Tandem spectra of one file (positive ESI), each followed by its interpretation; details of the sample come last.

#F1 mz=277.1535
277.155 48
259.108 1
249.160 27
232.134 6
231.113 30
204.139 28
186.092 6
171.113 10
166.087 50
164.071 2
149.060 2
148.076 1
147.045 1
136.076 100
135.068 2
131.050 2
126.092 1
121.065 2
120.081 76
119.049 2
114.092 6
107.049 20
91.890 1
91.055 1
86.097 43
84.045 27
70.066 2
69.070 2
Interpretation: Fragments with one fitting formula: 171.113 C8H15N2O2+, 166.087 C9H12NO2+, 136.076 C8H10NO+, 120.081 C8H10N+, 114.092 C6H12NO+, 107.049 C7H7O+, 86.097 C5H12N+, 84.045 C4H6NO+. Often a marker: 136.076 (tyrosine immonium), 120.081 (phenylalanine immonium), 86.097 (leucine or isoleucine immonium); isomers are possible. It comes off at 280 s.

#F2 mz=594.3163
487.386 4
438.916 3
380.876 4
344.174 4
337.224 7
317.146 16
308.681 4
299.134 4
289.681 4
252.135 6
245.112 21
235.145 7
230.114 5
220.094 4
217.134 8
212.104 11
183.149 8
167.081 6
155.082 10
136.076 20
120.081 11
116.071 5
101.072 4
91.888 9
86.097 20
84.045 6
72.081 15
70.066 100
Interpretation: Fragments with one fitting formula: 155.082 C7H11N2O2+, 136.076 C8H10NO+, 120.081 C8H10N+, 116.071 C5H10NO2+, 86.097 C5H12N+, 84.045 C4H6NO+, 72.081 C4H10N+, 70.066 C4H8N+. Often a marker: 136.076 (tyrosine immonium), 86.097 (leucine or isoleucine immonium), 70.066 (proline immonium); isomers are possible. Ranked ion formulas (unconfirmed): C31H45N3NaO7+, score 0.12. It comes off at 352 s.

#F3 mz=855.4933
496.311 8
473.142 5 C19H25N2O12+
397.247 17 C20H29N8O+
360.193 100
327.136 5
298.178 35
296.198 16
280.167 12 C14H22N3O3+
263.139 58 C14H19N2O3+
245.173 5 C9H21N6O2+
244.955 5
213.128 5 C15H17O+
199.145 7 C10H19N2O2+
199.109 12
197.129 31 C10H17N2O2+
181.097 5 C9H13N2O2+
177.140 4 C11H17N2+
171.113 9 C8H15N2O2+
169.133 22 C9H17N2O+
160.890 4
126.055 8 C6H8NO2+
98.060 6 C5H8NO+
72.081 45 C4H10N+
70.066 72 C4H8N+
67.936 4
Interpretation: Tentative composition C38H67N10O12+. Another ion of the same compound would help confirm this. It comes off at 359 s.

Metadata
Organism or sample type: Akkermansia muciniphila
Mass spectrometer: Q Exactive
Medium: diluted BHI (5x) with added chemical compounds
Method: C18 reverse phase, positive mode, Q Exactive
Setting: anaerobic culture
Extract: methanol-water (4:1)
Time: 120 h
Data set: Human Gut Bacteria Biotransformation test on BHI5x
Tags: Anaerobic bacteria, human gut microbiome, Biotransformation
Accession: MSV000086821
